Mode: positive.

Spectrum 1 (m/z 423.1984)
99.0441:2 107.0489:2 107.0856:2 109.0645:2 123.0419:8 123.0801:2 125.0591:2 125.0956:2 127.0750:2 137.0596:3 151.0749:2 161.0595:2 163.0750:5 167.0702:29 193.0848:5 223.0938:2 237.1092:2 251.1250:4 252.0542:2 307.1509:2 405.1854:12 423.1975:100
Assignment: Low-mass fragments fit 127.0750 C7H11O2+, 125.0591 C7H9O2+, 109.0645 C7H9O+, 107.0856 C8H11+, 107.0489 C7H7O+, 99.0441 C5H7O2+. Observed at 194 s.

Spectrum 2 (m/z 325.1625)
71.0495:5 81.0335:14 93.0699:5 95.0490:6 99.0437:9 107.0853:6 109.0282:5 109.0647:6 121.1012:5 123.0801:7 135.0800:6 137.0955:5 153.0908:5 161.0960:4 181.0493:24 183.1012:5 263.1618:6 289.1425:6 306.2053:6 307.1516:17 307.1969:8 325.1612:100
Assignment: Tentative composition C15H26NaO6+. Observed at 194 s.
Peak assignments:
- 71.0495 = C4H7O+
- 81.0335 = C5H5O+
- 93.0699 = C7H9+
- 95.0490 = C6H7O+
- 99.0437 = C5H7O2+
- 107.0853 = C8H11+
- 109.0282 = C6H5O2+
- 109.0647 = C7H9O+
- 137.0955 = C9H13O+
- 153.0908 = C9H13O2+
- 161.0960 = C11H13O+
- 183.1012 = C10H15O3+
- 263.1618 = C14H24NaO3+ (CH2O3 lost)
- 307.1516 = C15H24NaO5+ (H2O lost)
- 325.1612 = C15H26NaO6+ (precursor)

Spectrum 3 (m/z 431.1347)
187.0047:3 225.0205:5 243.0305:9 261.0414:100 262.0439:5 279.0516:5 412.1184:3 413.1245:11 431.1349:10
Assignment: Tentative composition C22H23O9+. This scan alone may not settle the call. Observed at 194 s.

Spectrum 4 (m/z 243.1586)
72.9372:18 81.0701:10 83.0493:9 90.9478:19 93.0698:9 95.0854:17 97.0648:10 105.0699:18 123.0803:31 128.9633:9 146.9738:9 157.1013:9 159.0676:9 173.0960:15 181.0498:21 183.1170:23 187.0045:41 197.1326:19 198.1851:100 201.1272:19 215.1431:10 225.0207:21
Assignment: Tentative composition C13H23O4+. Another ion of the same compound would help confirm this. Some main peaks are unassigned, so the spectrum may be mixed. Observed at 195 s.

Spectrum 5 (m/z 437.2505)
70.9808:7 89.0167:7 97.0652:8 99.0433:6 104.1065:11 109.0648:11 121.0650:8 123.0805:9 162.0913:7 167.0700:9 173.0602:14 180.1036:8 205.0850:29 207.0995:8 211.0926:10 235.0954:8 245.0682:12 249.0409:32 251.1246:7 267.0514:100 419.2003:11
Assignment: Low-mass fragments fit 121.0650 C8H9O+, 109.0648 C7H9O+, 104.1065 C5H14NO+, 97.0652 C6H9O+. Observed at 195 s.

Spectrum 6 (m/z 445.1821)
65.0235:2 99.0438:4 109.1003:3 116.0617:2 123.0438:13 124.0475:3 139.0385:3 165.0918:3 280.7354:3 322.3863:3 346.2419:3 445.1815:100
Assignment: Tentative composition C22H30NaO8+. Observed at 195 s.
Peak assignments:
- 65.0235 = CH5O3+
- 99.0438 = C5H7O2+
- 109.1003 = C8H13+
- 116.0617 = C9H8+•
- 123.0438 = C7H7O2+
- 139.0385 = C7H7O3+
- 165.0918 = C10H13O2+
- 445.1815 = C22H30NaO8+ (precursor)

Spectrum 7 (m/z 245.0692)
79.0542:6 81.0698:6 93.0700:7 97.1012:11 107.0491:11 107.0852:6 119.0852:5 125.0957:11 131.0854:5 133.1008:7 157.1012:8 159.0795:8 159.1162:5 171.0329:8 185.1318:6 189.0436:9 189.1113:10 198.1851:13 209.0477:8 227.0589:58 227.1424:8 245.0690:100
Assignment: Likely metal adduct ion. This scan alone may not settle the call. Observed at 196 s.

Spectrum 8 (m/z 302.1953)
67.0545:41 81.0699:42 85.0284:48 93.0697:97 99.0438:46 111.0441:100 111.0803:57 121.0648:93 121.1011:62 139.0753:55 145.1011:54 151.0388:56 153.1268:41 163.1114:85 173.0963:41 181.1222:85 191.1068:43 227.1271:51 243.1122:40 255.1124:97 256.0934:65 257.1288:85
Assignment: Tentative composition C15H28NO5+. This scan alone may not settle the call. Observed at 196 s.
Peak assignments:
- 67.0545 = C5H7+
- 81.0699 = C6H9+
- 85.0284 = C4H5O2+
- 93.0697 = C7H9+
- 99.0438 = C5H7O2+
- 111.0441 = C6H7O2+
- 111.0803 = C7H11O+
- 121.0648 = C8H9O+
- 139.0753 = C8H11O2+
- 145.1011 = C11H13+
- 151.0388 = C8H7O3+
- 153.1268 = C10H17O+
- 163.1114 = C11H15O+
- 173.0963 = C12H13O+
- 181.1222 = C11H17O2+
- 191.1068 = C12H15O2+
- 227.1271 = C12H19O4+ (C3H9NO lost)

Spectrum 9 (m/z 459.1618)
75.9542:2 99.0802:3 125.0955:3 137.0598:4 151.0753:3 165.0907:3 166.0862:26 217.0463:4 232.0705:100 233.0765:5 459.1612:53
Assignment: [M+Na]+ of C22H28O9; best candidate, uncertain: COc1cc(C(O)C(CO)Oc2c(OC)cc(C=CCO)cc2OC)cc(OC)c1O. Observed at 197 s.
Chance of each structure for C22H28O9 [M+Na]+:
- COc1cc(C(O)C(CO)Oc2c(OC)cc(C=CCO)cc2OC)cc(OC)c1O: 0.53
- not listed: 0.47
Peak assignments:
- 137.0598 = C8H9O2+
- 217.0463 = C10H10NaO4+
- 232.0705 = C11H13NaO4+•
- 459.1612 = C22H28NaO9+ (precursor)

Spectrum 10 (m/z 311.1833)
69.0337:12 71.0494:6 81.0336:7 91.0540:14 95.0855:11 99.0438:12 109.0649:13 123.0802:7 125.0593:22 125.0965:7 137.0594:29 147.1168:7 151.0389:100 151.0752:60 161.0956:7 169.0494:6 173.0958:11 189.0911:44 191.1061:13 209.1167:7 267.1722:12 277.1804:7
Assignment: Tentative composition C17H27O5+. Another ion of the same compound would help confirm this. Observed at 197 s.
Peak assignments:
- 69.0337 = C4H5O+
- 71.0494 = C4H7O+
- 81.0336 = C5H5O+
- 91.0540 = C7H7+
- 95.0855 = C7H11+
- 99.0438 = C5H7O2+
- 109.0649 = C7H9O+
- 125.0593 = C7H9O2+
- 137.0594 = C8H9O2+
- 147.1168 = C11H15+
- 151.0389 = C8H7O3+
- 151.0752 = C9H11O2+
- 161.0956 = C11H13O+
- 169.0494 = C8H9O4+
- 191.1061 = C12H15O2+
- 209.1167 = C12H17O3+

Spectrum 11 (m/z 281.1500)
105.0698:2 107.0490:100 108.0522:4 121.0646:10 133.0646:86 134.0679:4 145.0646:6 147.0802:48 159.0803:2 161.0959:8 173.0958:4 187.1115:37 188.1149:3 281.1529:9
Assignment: Candidate ion formulas, none certain: C14H21N2O4+ (score 0.30, explains 93%). Low-mass fragments fit 121.0646 C8H9O+, 107.0490 C7H7O+. Observed at 197 s.

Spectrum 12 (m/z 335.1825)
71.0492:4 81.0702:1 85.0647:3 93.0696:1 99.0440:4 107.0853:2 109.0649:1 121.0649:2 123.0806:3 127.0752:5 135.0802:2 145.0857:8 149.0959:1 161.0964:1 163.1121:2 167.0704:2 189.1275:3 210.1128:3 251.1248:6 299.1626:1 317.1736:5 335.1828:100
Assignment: Ion C17H28NaO5+, likely [M+Na]+ of C17H28O5; structure open. Observed at 198 s.
Peak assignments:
- 71.0492 = C4H7O+
- 81.0702 = C6H9+
- 85.0647 = C5H9O+
- 93.0696 = C7H9+
- 99.0440 = C5H7O2+
- 107.0853 = C8H11+
- 109.0649 = C7H9O+
- 121.0649 = C8H9O+
- 127.0752 = C7H11O2+
- 145.0857 = C7H13O3+
- 149.0959 = C10H13O+
- 161.0964 = C11H13O+
- 163.1121 = C11H15O+
- 167.0704 = C9H11O3+
- 189.1275 = C13H17O+
- 251.1248 = C12H20NaO4+ (C5H8O lost)
- 335.1828 = C17H28NaO5+ (precursor)

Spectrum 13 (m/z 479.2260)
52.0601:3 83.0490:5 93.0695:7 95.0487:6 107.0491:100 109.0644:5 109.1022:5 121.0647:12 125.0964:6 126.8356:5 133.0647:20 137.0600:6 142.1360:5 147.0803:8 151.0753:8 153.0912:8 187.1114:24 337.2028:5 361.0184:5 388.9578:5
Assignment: [M+H]+ of C25H34O9; a weak lead is OCC1OC(OC(CCc2ccc(O)cc2)CC(O)CCc2ccc(O)cc2)C(O)C(O)C1O or something close to it. Observed at 199 s.
Chance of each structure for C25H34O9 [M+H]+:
- OCC1OC(OC(CCc2ccc(O)cc2)CC(O)CCc2ccc(O)cc2)C(O)C(O)C1O: 0.57
- OCC1OC(OC(CCCCc2ccc(O)c(O)c2)CCc2ccc(O)cc2)C(O)C(O)C1O: 0.05
- not listed: 0.38
Peak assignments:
- 83.0490 = C5H7O+
- 93.0695 = C7H9+
- 95.0487 = C6H7O+
- 107.0491 = C7H7O+
- 109.0644 = C7H9O+
- 121.0647 = C8H9O+
- 133.0647 = C9H9O+
- 137.0600 = C8H9O2+
- 147.0803 = C10H11O+
- 151.0753 = C9H11O2+
- 153.0912 = C9H13O2+
- 187.1114 = C13H15O+

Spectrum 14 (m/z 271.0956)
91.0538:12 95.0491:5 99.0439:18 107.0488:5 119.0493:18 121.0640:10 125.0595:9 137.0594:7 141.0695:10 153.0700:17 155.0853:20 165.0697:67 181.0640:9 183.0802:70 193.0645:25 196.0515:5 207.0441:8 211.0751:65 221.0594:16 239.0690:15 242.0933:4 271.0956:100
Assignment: [M+H]+ of C16H14O4; a weak lead is COc1cc(C=Cc2ccc(O)c(C=O)c2)ccc1O or something close to it. Likely class: Stilbenes. Observed at 199 s.
Chance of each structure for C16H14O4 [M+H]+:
- COc1cc(C=Cc2ccc(O)c(C=O)c2)ccc1O: 0.12
- COc1cc(C=Cc2ccc(O)cc2)cc(C=O)c1O (in silico): 0.05
- not listed: 0.83
Peak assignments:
- 91.0538 = C7H7+
- 95.0491 = C6H7O+
- 99.0439 = C5H7O2+
- 107.0488 = C7H7O+
- 119.0493 = C8H7O+
- 121.0640 = C8H9O+
- 125.0595 = C7H9O2+
- 137.0594 = C8H9O2+
- 141.0695 = C11H9+
- 153.0700 = C12H9+
- 155.0853 = C12H11+
- 165.0697 = C13H9+
- 181.0640 = C13H9O+ (C3H6O3 lost)
- 183.0802 = C13H11O+ (C3H4O3 lost)
- 193.0645 = C14H9O+ (C2H6O3 lost)
- 211.0751 = C14H11O2+ (C2H4O2 lost)
- 221.0594 = C15H9O2+ (CH6O2 lost)
- 271.0956 = C16H15O4+ (precursor)

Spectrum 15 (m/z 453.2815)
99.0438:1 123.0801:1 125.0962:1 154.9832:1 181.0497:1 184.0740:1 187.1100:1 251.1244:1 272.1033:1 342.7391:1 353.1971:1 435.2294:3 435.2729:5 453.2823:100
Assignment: Tentative composition C23H42NaO7+. Observed at 200 s.
Peak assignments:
- 99.0438 = C5H7O2+
- 181.0497 = C9H9O4+
- 187.1100 = C11H16NaO+
- 251.1244 = C12H20NaO4+
- 435.2729 = C23H40NaO6+ (H2O lost)
- 453.2823 = C23H42NaO7+ (precursor)

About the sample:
Organism or sample type: Homo sapiens
MS platform: Q Exactive
Method: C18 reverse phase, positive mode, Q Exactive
Time: visit 1
Treatment: sleep restriction/sleep loss
Material: stool
Extract: ethanol-water (9:1)
Data set: ONR Primary - Stool
Repository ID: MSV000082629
